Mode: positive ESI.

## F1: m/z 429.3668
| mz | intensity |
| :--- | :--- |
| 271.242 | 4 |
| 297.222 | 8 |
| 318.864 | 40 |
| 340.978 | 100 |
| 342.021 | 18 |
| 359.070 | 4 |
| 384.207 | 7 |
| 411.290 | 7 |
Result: Reads as siloxane background ion. A better scan would help confirm this. Confidence 0.93. Elutes at 1719 s.

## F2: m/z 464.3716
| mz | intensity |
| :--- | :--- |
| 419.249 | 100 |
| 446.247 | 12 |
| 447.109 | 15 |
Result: Ion formula probably C28H50NO4+. A better scan would help confirm this. Much of the strong signal is not assigned to this ion. Elutes at 2138 s.

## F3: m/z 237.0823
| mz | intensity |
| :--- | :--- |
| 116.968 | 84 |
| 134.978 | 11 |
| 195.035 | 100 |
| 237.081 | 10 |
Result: Likely calcium adduct ion: CaC8H21O3S+. Confidence 0.93. Elutes at 1804 s.

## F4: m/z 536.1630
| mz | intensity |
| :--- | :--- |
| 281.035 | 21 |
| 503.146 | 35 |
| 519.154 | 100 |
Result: Reads as siloxane background ion. A better scan would help confirm this. Confidence 0.93. Elutes at 1708 s.

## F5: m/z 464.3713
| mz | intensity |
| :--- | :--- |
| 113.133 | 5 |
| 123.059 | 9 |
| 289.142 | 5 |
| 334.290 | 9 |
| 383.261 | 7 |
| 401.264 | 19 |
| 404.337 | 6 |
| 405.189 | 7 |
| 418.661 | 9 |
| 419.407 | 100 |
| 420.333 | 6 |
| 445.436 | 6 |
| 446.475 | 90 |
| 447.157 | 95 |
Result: Ion formula probably C28H50NO4+. A better scan would help confirm this. Much of the strong signal is not assigned to this ion. Elutes at 1665 s.

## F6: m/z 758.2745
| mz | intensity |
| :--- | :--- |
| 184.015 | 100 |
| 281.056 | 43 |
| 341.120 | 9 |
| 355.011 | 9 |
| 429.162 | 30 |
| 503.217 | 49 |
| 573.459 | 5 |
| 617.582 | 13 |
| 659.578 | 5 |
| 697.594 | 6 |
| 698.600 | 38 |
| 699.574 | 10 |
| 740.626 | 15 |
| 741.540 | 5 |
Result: Tentative formulas, best first: C39H45NNaO13+ (51% of fragment height). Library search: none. Elutes at 1947 s.

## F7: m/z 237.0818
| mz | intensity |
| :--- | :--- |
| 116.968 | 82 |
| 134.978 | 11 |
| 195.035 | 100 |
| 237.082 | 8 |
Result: Likely calcium adduct ion: CaC8H21O3S+. Confidence 0.93. Elutes at 2119 s.

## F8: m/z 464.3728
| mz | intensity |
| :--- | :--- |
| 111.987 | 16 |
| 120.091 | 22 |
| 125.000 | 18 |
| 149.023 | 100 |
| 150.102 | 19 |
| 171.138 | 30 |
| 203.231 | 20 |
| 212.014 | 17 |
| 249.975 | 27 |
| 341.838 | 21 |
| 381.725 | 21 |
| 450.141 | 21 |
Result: Ion formula probably C28H50NO4+. A better scan would help confirm this. Elutes at 1940 s.

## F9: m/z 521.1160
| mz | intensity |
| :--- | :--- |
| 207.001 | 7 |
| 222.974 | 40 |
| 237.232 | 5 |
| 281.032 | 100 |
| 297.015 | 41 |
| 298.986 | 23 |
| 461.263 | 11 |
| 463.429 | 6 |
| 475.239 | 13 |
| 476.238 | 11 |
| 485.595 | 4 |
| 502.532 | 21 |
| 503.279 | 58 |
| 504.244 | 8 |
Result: Ion C26H26BrN4O3+, likely [M+H]+ of C26H25BrN4O3; structure open. Elutes at 1891 s.

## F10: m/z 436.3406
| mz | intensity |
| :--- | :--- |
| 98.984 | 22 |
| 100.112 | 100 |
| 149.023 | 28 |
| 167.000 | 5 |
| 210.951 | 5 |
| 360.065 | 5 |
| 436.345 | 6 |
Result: Tentative formulas, best first: C26H46NO4+ (48% of fragment height). The first would be C26H45NO4 as [M+H]+. If C26H46NO4+: peaks explained: 149.023 C8H5O3+, 100.112 C6H14N+. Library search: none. Elutes at 1805 s.

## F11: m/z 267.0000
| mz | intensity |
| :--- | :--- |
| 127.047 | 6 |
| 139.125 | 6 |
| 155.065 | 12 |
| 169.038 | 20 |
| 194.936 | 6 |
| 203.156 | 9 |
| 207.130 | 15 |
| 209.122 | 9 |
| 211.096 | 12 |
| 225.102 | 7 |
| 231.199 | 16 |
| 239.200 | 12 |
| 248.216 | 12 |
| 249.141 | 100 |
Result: Reads as inorganic or metal-containing ion. A better scan would help confirm this. Confidence 0.55. Elutes at 1938 s.

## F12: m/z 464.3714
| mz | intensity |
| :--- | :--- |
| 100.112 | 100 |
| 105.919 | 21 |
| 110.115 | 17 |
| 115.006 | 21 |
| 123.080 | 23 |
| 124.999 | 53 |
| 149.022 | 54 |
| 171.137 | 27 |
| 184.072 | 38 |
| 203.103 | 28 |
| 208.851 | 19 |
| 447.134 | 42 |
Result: Fragments with one fitting formula: 123.080 C8H11O+, 100.112 C6H14N+. No formula scored well. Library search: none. Elutes at 1876 s.

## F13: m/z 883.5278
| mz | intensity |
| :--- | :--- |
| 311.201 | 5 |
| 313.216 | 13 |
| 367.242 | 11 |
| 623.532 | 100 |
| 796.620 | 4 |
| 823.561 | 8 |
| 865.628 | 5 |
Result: Probably PI 38:6, C47H79O13P, as [M+H]+. A better scan would help confirm this. Confidence 0.90. Elutes at 2095 s.
Peaks:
  311.201 C21H27O2+
  313.216 C21H29O2+
  367.242 C28H31+

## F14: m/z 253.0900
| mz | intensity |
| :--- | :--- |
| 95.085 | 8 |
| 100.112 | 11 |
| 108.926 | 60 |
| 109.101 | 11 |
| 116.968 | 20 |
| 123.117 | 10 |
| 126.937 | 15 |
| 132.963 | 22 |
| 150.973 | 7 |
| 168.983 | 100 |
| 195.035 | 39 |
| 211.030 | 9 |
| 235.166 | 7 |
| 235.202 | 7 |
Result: Fragments with one fitting formula: 123.117 C9H15+, 109.101 C8H13+, 95.085 C7H11+. No formula scored well. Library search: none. Elutes at 1765 s.

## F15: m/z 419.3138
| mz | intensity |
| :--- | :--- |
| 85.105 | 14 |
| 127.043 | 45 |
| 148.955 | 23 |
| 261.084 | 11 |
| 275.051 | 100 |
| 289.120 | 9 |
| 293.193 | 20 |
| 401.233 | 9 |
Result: Composition C26H43O4+; not identified further. A better scan would help confirm this. Much of the strong signal is not assigned to this ion. Elutes at 2121 s.

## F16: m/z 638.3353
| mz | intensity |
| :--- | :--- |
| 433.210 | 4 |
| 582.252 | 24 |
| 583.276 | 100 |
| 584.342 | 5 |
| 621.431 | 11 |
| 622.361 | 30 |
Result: Ion formula probably C33H54NO7P2+. This ion alone may not settle the call. Much of the strong signal is not assigned to this ion. Elutes at 1878 s.

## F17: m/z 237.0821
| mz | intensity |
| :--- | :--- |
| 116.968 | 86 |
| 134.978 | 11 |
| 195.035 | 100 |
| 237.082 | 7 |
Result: Likely calcium adduct ion: CaC8H21O3S+. Confidence 0.93. Elutes at 1671 s.

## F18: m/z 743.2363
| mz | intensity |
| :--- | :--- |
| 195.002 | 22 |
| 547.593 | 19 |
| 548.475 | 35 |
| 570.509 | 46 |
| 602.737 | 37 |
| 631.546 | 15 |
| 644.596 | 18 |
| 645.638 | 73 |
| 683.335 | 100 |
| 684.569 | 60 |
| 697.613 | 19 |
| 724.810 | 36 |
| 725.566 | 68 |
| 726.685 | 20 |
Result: Ion formula probably C33H43O19+. Much of the strong signal is not assigned to this ion. Elutes at 1918 s.

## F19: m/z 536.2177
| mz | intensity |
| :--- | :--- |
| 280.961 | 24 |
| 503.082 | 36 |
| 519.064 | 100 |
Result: Reads as siloxane background ion. A better scan would help confirm this. Confidence 0.93. Elutes at 1958 s.

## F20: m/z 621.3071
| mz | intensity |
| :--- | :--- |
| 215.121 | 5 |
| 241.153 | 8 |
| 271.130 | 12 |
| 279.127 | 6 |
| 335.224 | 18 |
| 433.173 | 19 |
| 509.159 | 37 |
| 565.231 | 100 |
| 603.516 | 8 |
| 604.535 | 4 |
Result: Composition C33H51O7P2+; not identified further. A better scan would help confirm this. Much of the strong signal is not assigned to this ion. Elutes at 2078 s.

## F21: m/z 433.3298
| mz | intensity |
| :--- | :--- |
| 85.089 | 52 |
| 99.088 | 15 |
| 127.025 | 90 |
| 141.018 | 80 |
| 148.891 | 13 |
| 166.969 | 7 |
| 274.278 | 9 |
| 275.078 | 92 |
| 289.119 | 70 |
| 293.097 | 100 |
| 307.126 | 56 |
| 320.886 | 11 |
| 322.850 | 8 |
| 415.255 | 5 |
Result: Ion formula probably C27H45O4+. This ion alone may not settle the call. Much of the strong signal is not assigned to this ion. Elutes at 2067 s.

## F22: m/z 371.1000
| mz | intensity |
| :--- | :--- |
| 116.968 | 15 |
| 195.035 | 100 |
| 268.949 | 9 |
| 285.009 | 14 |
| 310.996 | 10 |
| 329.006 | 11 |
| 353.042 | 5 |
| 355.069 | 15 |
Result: Reads as siloxane background ion. A better scan would help confirm this. Confidence 0.93. Elutes at 1934 s.

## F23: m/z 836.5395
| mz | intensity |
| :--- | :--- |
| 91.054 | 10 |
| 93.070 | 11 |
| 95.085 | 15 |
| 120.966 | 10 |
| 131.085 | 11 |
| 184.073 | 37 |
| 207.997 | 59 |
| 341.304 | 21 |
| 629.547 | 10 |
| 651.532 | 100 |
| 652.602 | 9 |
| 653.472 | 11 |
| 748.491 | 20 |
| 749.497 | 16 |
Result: Tentatively the lipid PS 40:6 (C46H78NO10P, [M+H]+). Confidence 0.67. Elutes at 1952 s.
Peaks:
  91.054 C7H7+
  93.070 C7H9+
  95.085 C7H11+
  131.085 C10H11+
  184.073 C5H15NO4P+
  341.304 C21H41O3+
  629.547 C41H73O4+
  652.602 C44H78NO2+
  748.491 C42H71NO8P+ (C4H8O2 lost)

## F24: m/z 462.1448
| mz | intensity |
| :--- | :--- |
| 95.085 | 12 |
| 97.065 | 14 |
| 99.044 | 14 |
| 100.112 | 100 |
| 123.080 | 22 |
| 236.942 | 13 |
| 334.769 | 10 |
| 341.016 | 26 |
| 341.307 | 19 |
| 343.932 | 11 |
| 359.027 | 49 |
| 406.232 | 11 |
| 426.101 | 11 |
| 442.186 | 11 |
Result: Fragments with one fitting formula: 123.080 C8H11O+, 100.112 C6H14N+, 99.044 C5H7O2+, 97.065 C6H9O+, 95.085 C7H11+. No formula scored well. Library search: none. Elutes at 2004 s.

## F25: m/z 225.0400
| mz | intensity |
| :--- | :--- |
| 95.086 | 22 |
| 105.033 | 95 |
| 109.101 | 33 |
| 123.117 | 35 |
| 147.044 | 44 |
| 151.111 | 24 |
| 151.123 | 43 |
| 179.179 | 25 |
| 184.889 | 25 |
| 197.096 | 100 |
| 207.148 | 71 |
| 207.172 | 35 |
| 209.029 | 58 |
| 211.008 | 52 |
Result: No formula scored well. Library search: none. Elutes at 1791 s.

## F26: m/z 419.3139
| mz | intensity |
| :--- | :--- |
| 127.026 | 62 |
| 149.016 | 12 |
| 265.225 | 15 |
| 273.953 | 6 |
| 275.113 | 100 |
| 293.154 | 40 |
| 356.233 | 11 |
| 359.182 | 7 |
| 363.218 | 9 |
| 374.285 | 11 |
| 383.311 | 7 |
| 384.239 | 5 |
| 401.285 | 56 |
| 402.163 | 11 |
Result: Ion formula probably C26H43O4+. A better scan would help confirm this. Much of the strong signal is not assigned to this ion. Elutes at 1692 s.

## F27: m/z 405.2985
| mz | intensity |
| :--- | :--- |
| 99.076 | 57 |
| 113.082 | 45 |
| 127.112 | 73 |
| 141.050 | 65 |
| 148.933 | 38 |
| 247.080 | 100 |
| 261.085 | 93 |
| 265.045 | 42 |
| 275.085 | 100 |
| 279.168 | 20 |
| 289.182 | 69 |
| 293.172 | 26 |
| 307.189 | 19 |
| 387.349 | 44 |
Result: Ion formula probably C25H41O4+. A better scan would help confirm this. Much of the strong signal is not assigned to this ion. Elutes at 1758 s.

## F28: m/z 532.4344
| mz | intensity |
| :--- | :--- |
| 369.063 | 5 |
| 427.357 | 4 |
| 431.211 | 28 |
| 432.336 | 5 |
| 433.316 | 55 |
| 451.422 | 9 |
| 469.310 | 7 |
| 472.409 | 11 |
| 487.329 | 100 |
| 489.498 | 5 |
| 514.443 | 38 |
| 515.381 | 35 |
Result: Ion formula probably C33H58NO4+. Much of the strong signal is not assigned to this ion. Elutes at 2073 s.

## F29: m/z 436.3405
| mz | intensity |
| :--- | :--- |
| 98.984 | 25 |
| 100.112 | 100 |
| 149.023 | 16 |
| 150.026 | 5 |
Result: Tentative formulas, best first: C26H46NO4+ (53% of fragment height). The first would be C26H45NO4 as [M+H]+. If C26H46NO4+: fragments: 149.023 C8H5O3+, 100.112 C6H14N+. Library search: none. Elutes at 2114 s.

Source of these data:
Species: Mus musculus
MS platform: LTQ Orbitrap Velos
Preparation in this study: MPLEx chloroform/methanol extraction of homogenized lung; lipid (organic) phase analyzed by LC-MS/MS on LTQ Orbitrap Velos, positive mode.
This injection: time: 2 days; material: lung; method: lipidomics LC-MS/MS positive mode, LTQ Orbitrap Velos
Title: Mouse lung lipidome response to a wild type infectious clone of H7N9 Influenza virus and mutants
Tags: omics, lipidomics, H7N9
Repository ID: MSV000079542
